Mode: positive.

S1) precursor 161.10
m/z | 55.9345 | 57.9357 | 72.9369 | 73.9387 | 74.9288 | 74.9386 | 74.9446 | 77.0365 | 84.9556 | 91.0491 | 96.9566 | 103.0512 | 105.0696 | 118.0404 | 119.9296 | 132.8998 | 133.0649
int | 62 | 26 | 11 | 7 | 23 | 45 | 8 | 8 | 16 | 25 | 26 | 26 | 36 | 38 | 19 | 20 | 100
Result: Reads as inorganic or metal-containing ion. This scan alone may not settle the call. Confidence 0.78. Eluted at 677 s.

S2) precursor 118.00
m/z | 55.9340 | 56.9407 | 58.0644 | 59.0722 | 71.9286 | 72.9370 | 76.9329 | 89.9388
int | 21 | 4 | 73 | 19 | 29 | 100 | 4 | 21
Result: Reads as inorganic or metal-containing ion. Confidence 0.80. Eluted at 678 s.

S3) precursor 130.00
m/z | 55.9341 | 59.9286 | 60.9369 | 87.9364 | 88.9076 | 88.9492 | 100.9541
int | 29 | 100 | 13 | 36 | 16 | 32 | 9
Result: Reads as inorganic or metal-containing ion. Confidence 0.80. Eluted at 678 s.

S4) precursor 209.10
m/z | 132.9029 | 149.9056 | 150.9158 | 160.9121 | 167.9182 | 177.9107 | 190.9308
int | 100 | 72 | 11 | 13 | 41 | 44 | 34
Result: Reads as inorganic or metal-containing ion. Confidence 0.80. Eluted at 678 s.

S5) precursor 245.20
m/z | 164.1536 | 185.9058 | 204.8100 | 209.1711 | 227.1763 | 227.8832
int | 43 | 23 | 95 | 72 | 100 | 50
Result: Reads as inorganic or metal-containing ion. This scan alone may not settle the call. Confidence 0.78. Eluted at 678 s.

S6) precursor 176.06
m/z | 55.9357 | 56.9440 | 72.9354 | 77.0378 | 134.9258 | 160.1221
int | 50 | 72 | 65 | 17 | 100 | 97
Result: Reads as inorganic or metal-containing ion. Confidence 0.80. Eluted at 679 s.

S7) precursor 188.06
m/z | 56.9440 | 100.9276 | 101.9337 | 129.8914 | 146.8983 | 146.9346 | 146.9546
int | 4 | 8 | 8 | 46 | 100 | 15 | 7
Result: Reads as inorganic or metal-containing ion. Confidence 0.80. Eluted at 679 s.

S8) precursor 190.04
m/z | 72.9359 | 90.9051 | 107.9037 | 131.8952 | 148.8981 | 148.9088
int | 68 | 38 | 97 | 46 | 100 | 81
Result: Reads as inorganic or metal-containing ion. This scan alone may not settle the call. Confidence 0.78. Eluted at 679 s.

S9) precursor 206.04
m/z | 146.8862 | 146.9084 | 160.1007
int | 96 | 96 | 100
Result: Reads as inorganic or metal-containing ion. This scan alone may not settle the call. Confidence 0.78. Eluted at 679 s.

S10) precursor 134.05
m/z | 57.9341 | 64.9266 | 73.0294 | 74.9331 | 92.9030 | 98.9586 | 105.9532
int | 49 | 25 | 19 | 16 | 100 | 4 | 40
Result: Reads as inorganic or metal-containing ion. Confidence 0.80. Eluted at 679 s.

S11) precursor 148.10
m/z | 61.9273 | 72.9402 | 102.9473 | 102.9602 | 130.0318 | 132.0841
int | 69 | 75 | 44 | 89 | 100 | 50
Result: Reads as inorganic or metal-containing ion. This scan alone may not settle the call. Confidence 0.78. Eluted at 679 s.

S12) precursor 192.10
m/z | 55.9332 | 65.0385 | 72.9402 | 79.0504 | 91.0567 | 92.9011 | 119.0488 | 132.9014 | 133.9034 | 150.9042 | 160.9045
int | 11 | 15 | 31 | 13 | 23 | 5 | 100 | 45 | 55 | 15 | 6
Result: Reads as inorganic or metal-containing ion. This scan alone may not settle the call. Confidence 0.78. Eluted at 679 s.

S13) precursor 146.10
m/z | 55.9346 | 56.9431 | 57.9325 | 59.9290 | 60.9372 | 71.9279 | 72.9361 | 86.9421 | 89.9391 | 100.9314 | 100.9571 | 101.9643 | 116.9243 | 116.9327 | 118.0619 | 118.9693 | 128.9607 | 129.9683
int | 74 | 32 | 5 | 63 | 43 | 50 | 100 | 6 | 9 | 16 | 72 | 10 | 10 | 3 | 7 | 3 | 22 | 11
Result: Reads as inorganic or metal-containing ion. Confidence 0.80. Eluted at 680 s.

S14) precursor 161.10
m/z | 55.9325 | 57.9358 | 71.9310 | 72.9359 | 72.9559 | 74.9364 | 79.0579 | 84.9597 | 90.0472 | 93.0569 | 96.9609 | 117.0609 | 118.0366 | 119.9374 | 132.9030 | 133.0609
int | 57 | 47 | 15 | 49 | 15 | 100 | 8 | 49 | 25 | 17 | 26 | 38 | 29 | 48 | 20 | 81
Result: Reads as inorganic or metal-containing ion. This scan alone may not settle the call. Confidence 0.78. Eluted at 680 s.

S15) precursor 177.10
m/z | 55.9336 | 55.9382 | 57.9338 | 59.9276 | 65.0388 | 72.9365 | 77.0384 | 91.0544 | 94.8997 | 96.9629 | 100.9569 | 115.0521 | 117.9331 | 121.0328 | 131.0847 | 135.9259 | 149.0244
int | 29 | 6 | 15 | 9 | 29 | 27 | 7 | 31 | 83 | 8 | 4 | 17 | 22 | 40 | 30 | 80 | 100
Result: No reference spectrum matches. Formula: undetermined. Eluted at 680 s.

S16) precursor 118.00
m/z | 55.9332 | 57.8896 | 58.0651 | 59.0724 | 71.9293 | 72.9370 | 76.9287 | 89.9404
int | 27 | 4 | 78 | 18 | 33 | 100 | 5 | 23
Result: Reads as inorganic or metal-containing ion. Confidence 0.80. Eluted at 680 s.

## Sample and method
MS platform: ABI Sciex 5600 TripleTOF
Run type: standard
Run details: chromatography: Reversed phase; ACQUITY UPLC BEH C18 (100 x 2.1mm,1.7um); material: Blood (serum)
Project: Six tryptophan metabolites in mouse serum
